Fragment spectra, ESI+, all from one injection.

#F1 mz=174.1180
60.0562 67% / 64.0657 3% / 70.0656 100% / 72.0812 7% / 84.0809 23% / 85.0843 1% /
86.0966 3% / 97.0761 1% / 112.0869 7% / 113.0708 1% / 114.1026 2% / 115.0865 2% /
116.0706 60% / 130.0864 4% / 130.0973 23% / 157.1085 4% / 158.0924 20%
Not annotated. Retention 0.7 min. Energy setting: 30.

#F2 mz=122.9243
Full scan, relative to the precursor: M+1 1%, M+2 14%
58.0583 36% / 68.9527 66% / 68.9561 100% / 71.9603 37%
Likely inorganic or metal-containing ion. Retention 0.7 min. Energy setting: 30.

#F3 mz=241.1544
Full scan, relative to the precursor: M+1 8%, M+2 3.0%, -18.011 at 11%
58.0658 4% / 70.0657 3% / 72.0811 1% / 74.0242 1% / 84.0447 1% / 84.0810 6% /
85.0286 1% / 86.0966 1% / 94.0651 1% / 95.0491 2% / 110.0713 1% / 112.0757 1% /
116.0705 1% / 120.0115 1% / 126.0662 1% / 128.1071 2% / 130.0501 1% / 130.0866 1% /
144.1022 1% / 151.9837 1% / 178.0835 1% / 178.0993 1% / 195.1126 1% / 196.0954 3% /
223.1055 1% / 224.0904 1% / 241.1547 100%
Ion formula probably C12H21N2O3+. Retention 0.9 min. Energy setting: 30.
Peak formulas, by exact mass: 58.0658 C3H8N+; 70.0657 C4H8N+; 72.0811 C4H10N+; 74.0242 C2H4NO2+; 84.0447 C4H6NO+; 84.0810 C5H10N+; 85.0286 C4H5O2+; 86.0966 C5H12N+; 94.0651 C6H8N+; 95.0491 C6H7O+; 112.0757 C6H10NO+; 116.0705 C5H10NO2+; 128.1071 C7H14NO+; 130.0501 C5H8NO3+; 130.0866 C6H12NO2+; 144.1022 C7H14NO2+; 178.0993 C11H14O2+•; 195.1126 C10H15N2O2+; 241.1547 C12H21N2O3+ (precursor)
Structure candidates, most likely first: N,N-dimethyl-prolyl-proline, C[N+]1(C)CCCC1C(=O)N1CCCC1C(=O)O as [M]+ 0.21; CN1CCCC(C(=O)N2CCCC2C(=O)O)C1 as [M+H]+ 0.06; something else 0.73

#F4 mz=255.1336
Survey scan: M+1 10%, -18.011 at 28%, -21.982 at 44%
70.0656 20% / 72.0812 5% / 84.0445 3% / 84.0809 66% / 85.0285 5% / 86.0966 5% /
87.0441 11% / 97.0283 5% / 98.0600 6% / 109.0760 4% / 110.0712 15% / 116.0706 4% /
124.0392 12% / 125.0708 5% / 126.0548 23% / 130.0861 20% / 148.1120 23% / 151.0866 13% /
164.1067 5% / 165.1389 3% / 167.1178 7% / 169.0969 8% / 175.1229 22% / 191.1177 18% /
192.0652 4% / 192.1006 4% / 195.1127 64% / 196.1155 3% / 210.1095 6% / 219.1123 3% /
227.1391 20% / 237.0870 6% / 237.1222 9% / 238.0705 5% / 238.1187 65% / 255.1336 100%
Ion C12H19N2O4+, likely [M+H]+ of C12H18N2O4; structure open. Retention 0.9 min. Energy setting: 30.
Peak formulas, by exact mass: 70.0656 C4H8N+; 72.0812 C4H10N+; 84.0445 C4H6NO+; 84.0809 C5H10N+; 85.0285 C4H5O2+; 86.0966 C5H12N+; 87.0441 C4H7O2+; 97.0283 C5H5O2+; 98.0600 C5H8NO+; 109.0760 C6H9N2+; 116.0706 C5H10NO2+; 124.0392 C6H6NO2+; 125.0708 C6H9N2O+; 126.0548 C6H8NO2+; 130.0861 C6H12NO2+; 148.1120 C10H14N+; 151.0866 C8H11N2O+; 164.1067 C10H14NO+; 165.1389 C10H17N2+; 167.1178 C9H15N2O+; 169.0969 C8H13N2O2+; 175.1229 C11H15N2+; 191.1177 C11H15N2O+; 192.0652 C10H10NO3+; 195.1127 C10H15N2O2+; 219.1123 C12H15N2O2+; 227.1391 C11H19N2O3+; 255.1336 C12H19N2O4+ (precursor)
Structure candidates for C12H18N2O4 [M+H]+, most likely first: O=C(O)CCCCC1NC(=O)C2CCCN2C1=O (in silico) 0.12; something else 0.88

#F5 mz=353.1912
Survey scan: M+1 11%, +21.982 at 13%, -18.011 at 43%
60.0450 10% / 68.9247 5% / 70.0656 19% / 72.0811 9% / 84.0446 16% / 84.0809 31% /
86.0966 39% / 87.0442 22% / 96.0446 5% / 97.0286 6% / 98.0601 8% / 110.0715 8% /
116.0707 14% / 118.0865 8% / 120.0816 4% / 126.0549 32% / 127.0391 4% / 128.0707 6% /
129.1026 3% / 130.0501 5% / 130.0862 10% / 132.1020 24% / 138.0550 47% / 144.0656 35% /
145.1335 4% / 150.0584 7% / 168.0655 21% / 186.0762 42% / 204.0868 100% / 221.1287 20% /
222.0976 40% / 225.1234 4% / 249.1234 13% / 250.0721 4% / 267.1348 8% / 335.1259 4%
Low-mass fragments fit 168.0655 C8H10NO3+, 144.0656 C6H10NO3+, 138.0550 C7H8NO2+, 132.1020 C6H14NO2+, 130.0862 C6H12NO2+, 128.0707 C6H10NO2+, 126.0549 C6H8NO2+, 118.0865 C5H12NO2+, 116.0707 C5H10NO2+, 98.0601 C5H8NO+, 97.0286 C5H5O2+, 96.0446 C5H6NO+, 87.0442 C4H7O2+, 86.0966 C5H12N+, 84.0809 C5H10N+, 84.0446 C4H6NO+, 72.0811 C4H10N+, 70.0656 C4H8N+, 60.0450 C2H6NO+. Possible markers: 86.0966 (leucine or isoleucine immonium), 84.0809 (lysine or pipecolate immonium), 84.0446 (glutamate or glutamine fragment). Retention 0.9 min. Energy setting: 30.

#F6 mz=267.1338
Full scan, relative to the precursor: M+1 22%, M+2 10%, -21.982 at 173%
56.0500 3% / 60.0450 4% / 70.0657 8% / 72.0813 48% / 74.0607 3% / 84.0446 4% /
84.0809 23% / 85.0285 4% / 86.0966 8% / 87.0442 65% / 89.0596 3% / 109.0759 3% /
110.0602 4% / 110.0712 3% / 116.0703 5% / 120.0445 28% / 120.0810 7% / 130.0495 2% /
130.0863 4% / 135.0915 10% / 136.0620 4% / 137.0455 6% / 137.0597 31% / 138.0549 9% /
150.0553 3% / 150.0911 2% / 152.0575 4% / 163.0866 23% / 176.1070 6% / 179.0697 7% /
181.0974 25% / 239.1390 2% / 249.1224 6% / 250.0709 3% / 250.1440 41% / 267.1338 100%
Ion formula probably C13H19N2O4+. This spectrum alone may not be enough to confirm it. Retention 1.0 min. Energy setting: 30.
Peak formulas, by exact mass: 56.0500 C3H6N+; 60.0450 C2H6NO+; 70.0657 C4H8N+; 72.0813 C4H10N+; 84.0446 C4H6NO+; 84.0809 C5H10N+; 85.0285 C4H5O2+; 86.0966 C5H12N+; 87.0442 C4H7O2+; 89.0596 C4H9O2+; 109.0759 C6H9N2+; 110.0602 C6H8NO+; 116.0703 C5H10NO2+; 120.0445 C7H6NO+; 120.0810 C8H10N+; 130.0863 C6H12NO2+; 135.0915 C8H11N2+; 137.0597 C8H9O2+; 138.0549 C7H8NO2+; 150.0553 C8H8NO2+; 163.0866 C9H11N2O+; 176.1070 C11H14NO+; 179.0697 C10H11O3+; 181.0974 C9H13N2O2+; 249.1224 C13H17N2O3+; 267.1338 C13H19N2O4+ (precursor)

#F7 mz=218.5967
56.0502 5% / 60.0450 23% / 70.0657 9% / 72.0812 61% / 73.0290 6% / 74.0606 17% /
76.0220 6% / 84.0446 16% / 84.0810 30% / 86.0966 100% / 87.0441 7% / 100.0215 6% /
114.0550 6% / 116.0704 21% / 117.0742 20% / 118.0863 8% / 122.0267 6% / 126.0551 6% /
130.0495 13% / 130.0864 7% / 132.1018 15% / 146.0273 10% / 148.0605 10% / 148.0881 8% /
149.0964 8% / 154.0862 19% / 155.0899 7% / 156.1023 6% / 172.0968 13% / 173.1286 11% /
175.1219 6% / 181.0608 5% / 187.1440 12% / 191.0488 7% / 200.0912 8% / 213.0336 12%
Not annotated. The spectrum may be mixed. Retention 1.3 min. Energy setting: 30.

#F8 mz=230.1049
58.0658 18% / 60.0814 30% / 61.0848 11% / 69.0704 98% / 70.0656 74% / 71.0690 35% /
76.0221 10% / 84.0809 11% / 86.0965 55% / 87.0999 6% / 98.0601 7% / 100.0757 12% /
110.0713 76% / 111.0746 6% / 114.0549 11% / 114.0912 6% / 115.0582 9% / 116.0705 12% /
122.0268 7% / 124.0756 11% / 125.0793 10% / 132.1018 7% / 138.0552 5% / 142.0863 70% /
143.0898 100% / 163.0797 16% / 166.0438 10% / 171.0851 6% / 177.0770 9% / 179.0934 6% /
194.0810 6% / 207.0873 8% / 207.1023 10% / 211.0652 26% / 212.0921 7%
Low-mass fragments fit 124.0756 C7H10NO+, 114.0912 C6H12NO+, 110.0713 C5H8N3+, 100.0757 C5H10NO+, 98.0601 C5H8NO+, 86.0965 C5H12N+, 84.0809 C5H10N+, 70.0656 C4H8N+, 69.0704 C5H9+, 60.0814 C3H10N+, 58.0658 C3H8N+. Possible markers: 110.0713 (histidine immonium), 86.0965 (leucine or isoleucine immonium), 70.0656 (proline immonium). The spectrum may be mixed. Retention 1.4 min. Energy setting: 30.

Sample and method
Acquired on: Thermo Scientific Q Exactive Plus
